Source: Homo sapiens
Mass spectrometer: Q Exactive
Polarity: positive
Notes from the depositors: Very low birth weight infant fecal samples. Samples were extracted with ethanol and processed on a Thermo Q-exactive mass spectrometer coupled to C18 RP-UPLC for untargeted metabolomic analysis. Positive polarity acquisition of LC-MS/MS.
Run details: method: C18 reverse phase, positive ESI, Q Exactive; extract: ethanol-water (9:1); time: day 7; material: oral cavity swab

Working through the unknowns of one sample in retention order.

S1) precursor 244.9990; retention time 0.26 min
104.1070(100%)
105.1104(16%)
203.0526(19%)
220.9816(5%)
Likely inorganic or metal-containing ion. This scan alone may not settle the call.

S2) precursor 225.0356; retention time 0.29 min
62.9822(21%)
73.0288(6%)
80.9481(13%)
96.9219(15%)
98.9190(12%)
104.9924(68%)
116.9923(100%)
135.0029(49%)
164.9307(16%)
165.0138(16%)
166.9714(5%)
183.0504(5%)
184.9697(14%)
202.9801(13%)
Mass differences fit C2H4O2 to 165.0138, C6H10O5 to 62.9822. Low-mass fragments fit 73.0288 C3H5O2+.

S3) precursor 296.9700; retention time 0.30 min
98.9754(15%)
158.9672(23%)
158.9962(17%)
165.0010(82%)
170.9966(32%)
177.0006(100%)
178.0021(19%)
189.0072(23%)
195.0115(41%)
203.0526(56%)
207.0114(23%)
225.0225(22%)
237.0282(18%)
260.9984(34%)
Reads as calcium adduct ion (CaC5H9N2O8S+).

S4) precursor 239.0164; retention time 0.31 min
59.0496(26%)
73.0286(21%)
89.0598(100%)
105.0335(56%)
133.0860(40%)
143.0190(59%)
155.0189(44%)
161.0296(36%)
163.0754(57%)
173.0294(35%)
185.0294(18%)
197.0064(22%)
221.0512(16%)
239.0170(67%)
Mass differences fit C2H2O to 197.0064. Low-mass fragments fit 73.0286 C3H5O2+.

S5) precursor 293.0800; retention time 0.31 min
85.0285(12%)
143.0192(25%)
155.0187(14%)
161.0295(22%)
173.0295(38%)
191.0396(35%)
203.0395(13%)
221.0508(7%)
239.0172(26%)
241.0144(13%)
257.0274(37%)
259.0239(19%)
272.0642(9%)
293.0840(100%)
Low-mass fragments fit 85.0285 C4H5O2+.

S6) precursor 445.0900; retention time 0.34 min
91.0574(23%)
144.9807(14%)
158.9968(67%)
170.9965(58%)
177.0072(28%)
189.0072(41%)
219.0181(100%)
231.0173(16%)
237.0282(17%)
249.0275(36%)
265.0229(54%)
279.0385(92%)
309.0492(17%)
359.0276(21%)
Likely metal adduct ion.

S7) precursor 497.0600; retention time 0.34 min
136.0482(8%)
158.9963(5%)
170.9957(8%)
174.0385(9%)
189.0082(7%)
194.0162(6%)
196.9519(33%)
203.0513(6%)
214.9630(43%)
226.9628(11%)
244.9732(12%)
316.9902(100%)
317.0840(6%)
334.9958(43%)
Likely inorganic or metal-containing ion.

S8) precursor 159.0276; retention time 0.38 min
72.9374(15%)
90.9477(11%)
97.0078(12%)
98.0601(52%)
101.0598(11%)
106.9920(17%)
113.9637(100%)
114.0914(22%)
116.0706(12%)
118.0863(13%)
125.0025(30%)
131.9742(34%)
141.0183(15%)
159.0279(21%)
Ion formula probably C6H7O5+. The call may need more than this one scan. Some main peaks are unassigned, so the spectrum may be mixed.

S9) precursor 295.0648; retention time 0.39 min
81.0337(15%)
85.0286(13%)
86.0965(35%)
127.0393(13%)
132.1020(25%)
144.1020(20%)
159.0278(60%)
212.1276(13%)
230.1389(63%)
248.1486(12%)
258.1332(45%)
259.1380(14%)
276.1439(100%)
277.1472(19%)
Low-mass fragments fit 86.0965 C5H12N+, 85.0286 C4H5O2+.

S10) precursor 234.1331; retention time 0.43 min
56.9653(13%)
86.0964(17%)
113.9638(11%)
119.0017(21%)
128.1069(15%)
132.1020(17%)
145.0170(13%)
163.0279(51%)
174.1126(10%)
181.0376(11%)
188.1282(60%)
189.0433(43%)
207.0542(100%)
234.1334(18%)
Ion C10H20NO5+, likely [M+H]+ of C10H19NO5; structure open. Some main peaks are unassigned, so the spectrum may be mixed.

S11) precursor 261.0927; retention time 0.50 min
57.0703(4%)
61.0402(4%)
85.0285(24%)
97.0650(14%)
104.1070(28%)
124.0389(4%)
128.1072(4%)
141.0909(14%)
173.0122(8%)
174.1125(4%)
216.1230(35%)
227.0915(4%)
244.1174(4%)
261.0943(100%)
Low-mass fragments fit 85.0285 C4H5O2+, 57.0703 C4H9+.

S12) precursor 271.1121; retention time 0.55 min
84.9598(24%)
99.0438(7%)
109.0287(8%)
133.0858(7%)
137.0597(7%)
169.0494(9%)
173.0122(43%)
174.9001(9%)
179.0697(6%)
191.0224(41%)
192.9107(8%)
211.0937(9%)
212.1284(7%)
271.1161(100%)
No annotation.

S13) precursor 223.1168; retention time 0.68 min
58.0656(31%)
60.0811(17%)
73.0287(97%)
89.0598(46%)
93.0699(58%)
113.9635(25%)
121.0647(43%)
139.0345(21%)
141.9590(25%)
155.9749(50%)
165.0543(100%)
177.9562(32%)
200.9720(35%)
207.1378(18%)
Ion C9H19O6+, likely [M+H]+ of C9H18O6; structure open. Some main peaks are unassigned, so the spectrum may be mixed.

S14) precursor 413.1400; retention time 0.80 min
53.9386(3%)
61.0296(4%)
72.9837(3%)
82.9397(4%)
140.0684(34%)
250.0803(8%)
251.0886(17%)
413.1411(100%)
Ion formula C17H26NaO10+; adduct and structure open. This scan alone may not settle the call.

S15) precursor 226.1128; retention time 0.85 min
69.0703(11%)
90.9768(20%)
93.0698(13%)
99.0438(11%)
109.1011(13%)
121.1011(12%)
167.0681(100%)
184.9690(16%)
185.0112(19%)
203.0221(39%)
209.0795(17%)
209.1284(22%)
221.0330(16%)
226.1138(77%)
Ion formula probably C10H18NaO4+. What was isolated is the M+1 isotope of that ion.

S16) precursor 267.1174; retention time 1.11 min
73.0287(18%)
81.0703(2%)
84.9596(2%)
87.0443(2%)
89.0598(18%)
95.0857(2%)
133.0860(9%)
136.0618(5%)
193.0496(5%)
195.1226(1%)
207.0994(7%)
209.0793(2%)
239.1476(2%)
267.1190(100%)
Low-mass fragments fit 95.0857 C7H11+, 89.0598 C4H9O2+, 87.0443 C4H7O2+, 81.0703 C6H9+, 73.0287 C3H5O2+.

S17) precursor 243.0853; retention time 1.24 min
95.0493(16%) [C6H7O+]
137.0597(18%) [C8H9O2+]
140.0467(53%) [C7H8O3+•]
145.0172(26%)
155.0703(100%) [C8H11O3+ (C3H4O3 lost)]
163.0279(19%)
165.0548(21%) [C9H9O3+ (C2H6O3 lost)]
181.0496(58%) [C9H9O4+ (C2H6O2 lost)]
193.0498(23%) [C10H9O4+ (CH6O2 lost)]
197.0488(44%)
207.0663(26%) [C11H11O4+ (2 H2O lost)]
215.0593(100%)
233.0699(22%)
243.0847(21%) [precursor]
Ion C11H15O6+, likely [M+H]+ of C11H14O6; structure open.
Structure candidates for C11H14O6 [M+H]+, most likely first: 2,3-dihydroxy-1-(4-hydroxy-3,5-dimethoxyphenyl)propan-1-one, COc1cc(C(=O)C(O)CO)cc(OC)c1O 0.44; 3,3-dihydroxy-1-(4-hydroxy-3,5-dimethoxyphenyl)propan-1-one, COc1cc(C(=O)CC(O)O)cc(OC)c1O 0.03; methyl 2-hydroxy-2-(4-hydroxy-3,5-dimethoxyphenyl)acetate, COC(=O)C(O)c1cc(OC)c(O)c(OC)c1 0.03; other 0.50

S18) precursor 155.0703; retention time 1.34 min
67.0546(70%) [C5H7+ (C3H4O3 lost)]
72.9374(43%)
81.0701(97%) [C6H9+ (C2H2O3 lost)]
83.0493(22%) [C5H7O+ (C3H4O2 lost)]
95.0492(68%) [C6H7O+ (C2H4O2 lost)]
97.0648(25%) [C6H9O+ (C2H2O2 lost)]
99.0441(21%) [C5H7O2+ (C3H4O lost)]
109.0648(72%) [C7H9O+ (CH2O2 lost)]
111.0441(88%) [C6H7O2+ (C2H4O lost)]
113.9637(100%)
127.0754(33%) [C7H11O2+ (CO lost)]
131.9742(40%)
137.0597(42%) [C8H9O2+ (H2O lost)]
155.0703(52%) [precursor]
Ion formula C8H11O3+; adduct and structure open.

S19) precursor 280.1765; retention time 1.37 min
57.0705(18%) [C4H9+]
86.0601(80%) [C4H8NO+]
87.0442(100%) [C4H7O2+]
89.0599(30%) [C4H9O2+]
95.0853(4%) [C7H11+]
131.0705(14%) [C6H11O3+]
149.0235(60%)
150.0269(13%)
163.0752(5%) [C10H11O2+]
221.0786(8%)
236.1490(18%) [C10H22NO5+ (C2H4O lost)]
237.9097(4%)
251.0209(8%)
280.1775(43%) [precursor]
Ion C12H26NO6+, likely [M+H]+ of C12H25NO6; structure open.
Structure candidates for C12H25NO6 [M+H]+, most likely first: NCCCC(=O)OCCOCCOCCOCCO 0.35; CC(=O)NCCOCCOCCOCCOCCO (in silico) 0.08; 4-[2-[2-[2-(2-hydroxyethoxy)ethoxy]ethoxy]ethoxy]butanamide, NC(=O)CCCOCCOCCOCCOCCO 0.05; other 0.52

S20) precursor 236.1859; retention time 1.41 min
57.0704(17%) [C4H9+]
81.0702(8%) [C6H9+]
86.0601(8%) [C4H8NO+]
87.0442(100%) [C4H7O2+]
105.0337(15%)
137.0598(14%)
149.0598(8%)
155.1070(27%) [C9H15O2+ (C2H11NO2 lost)]
163.0751(8%)
177.0547(23%)
179.1063(8%)
195.0628(20%)
201.0755(8%)
213.9229(23%)
Ion formula probably C11H26NO4+.

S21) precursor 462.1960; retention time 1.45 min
69.0339(22%) [C4H5O+]
81.0337(26%) [C5H5O+]
85.0286(10%) [C4H5O2+]
99.0441(33%) [C5H7O2+]
129.0546(100%) [C6H9O3+]
167.0701(40%) [C9H11O3+]
173.0602(11%) [C11H9O2+]
187.0751(12%) [C12H11O2+]
205.0860(30%) [C12H13O3+]
219.1022(6%) [C13H15O3+]
235.0965(32%) [C13H15O4+]
247.0956(13%) [C14H15O4+]
265.1072(34%) [C14H17O5+]
283.1177(12%) [C14H19O6+]
Ion C20H32NO11+, likely [M+NH4]+ of C20H28O11; structure open.

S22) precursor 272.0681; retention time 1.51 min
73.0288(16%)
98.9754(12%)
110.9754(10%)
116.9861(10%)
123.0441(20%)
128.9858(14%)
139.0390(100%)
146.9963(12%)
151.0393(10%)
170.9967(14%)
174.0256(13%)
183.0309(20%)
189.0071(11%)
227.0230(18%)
Low-mass fragments fit 73.0288 C3H5O2+.

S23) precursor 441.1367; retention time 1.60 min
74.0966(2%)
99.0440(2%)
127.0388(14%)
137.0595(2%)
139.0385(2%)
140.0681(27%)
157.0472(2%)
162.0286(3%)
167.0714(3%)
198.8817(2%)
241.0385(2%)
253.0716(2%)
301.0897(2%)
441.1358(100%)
Ion formula C18H26NaO11+; adduct and structure open. Another ion of the same compound would help confirm this.

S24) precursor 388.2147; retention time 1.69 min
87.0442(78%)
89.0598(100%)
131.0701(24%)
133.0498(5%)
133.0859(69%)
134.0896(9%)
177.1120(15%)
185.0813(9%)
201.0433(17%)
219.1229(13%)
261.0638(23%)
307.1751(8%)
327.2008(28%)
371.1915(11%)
Low-mass fragments fit 89.0598 C4H9O2+, 87.0442 C4H7O2+.

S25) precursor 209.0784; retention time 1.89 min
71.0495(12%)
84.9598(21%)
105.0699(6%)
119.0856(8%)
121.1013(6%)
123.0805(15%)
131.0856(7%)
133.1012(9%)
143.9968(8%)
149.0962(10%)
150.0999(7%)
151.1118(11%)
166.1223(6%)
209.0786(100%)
Ion formula probably C9H14NaO4+.

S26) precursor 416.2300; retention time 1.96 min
73.0287(9%) [C3H5O2+]
81.0700(12%) [C6H9+]
89.0597(65%) [C4H9O2+]
99.0441(63%) [C5H7O2+]
115.0393(6%) [C5H7O3+]
117.0548(14%) [C5H9O3+]
123.1168(43%) [C9H15+]
133.0859(21%) [C6H13O3+]
140.0683(12%)
145.0497(19%) [C6H9O4+]
202.1074(100%) [C9H16NO4+]
203.1104(13%)
216.1233(44%) [C10H18NO4+]
416.2289(62%) [precursor]
Ion formula probably C20H34NO8+.

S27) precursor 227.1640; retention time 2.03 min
71.0494(31%) [C4H7O+]
99.0440(24%) [C5H7O2+]
107.0854(13%) [C8H11+]
109.1012(32%) [C8H13+]
121.0283(100%)
123.0804(78%) [C8H11O+]
127.1117(23%) [C8H15O+]
133.1011(37%) [C10H13+ (C3H10O3 lost)]
135.0804(14%)
151.1117(40%) [C10H15O+ (C3H8O2 lost)]
165.0546(36%)
173.1325(22%) [C13H17+ (3 H2O lost)]
191.1429(25%) [C13H19O+ (2 H2O lost)]
209.1535(50%) [C13H21O2+ (H2O lost)]
Ion C13H23O3+, likely [M+H]+ of C13H22O3; structure open.

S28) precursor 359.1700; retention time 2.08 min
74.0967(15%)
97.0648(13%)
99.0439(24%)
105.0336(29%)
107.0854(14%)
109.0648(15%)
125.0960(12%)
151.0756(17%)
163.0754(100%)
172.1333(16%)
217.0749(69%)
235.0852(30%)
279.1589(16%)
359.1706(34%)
Low-mass fragments fit 107.0854 C8H11+, 74.0967 C4H12N+.

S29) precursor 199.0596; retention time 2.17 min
74.0967(7%)
95.0492(22%) [C6H7O+]
121.1012(7%)
123.0441(17%) [C7H7O2+ (C2H4O3 lost)]
128.9508(14%)
139.1118(10%)
140.0468(100%) [C7H8O3+•]
141.0502(9%)
146.9612(9%)
153.1274(7%)
155.0703(24%) [C8H11O3+ (CO2 lost)]
158.9615(6%)
163.1118(7%)
181.1223(10%)
Ion C9H11O5+, likely [M+H]+ of C9H10O5; structure open. Likely class: Benzene and substituted derivatives. This scan alone may not settle the call.
Structure candidates for C9H10O5 [M+H]+, most likely first: Syringic acid, COc1cc(C(=O)O)cc(OC)c1O 0.30; 3-Hydroxy-4,5-dimethoxybenzoic acid, COc1cc(C(=O)O)cc(O)c1OC 0.21; other 0.49
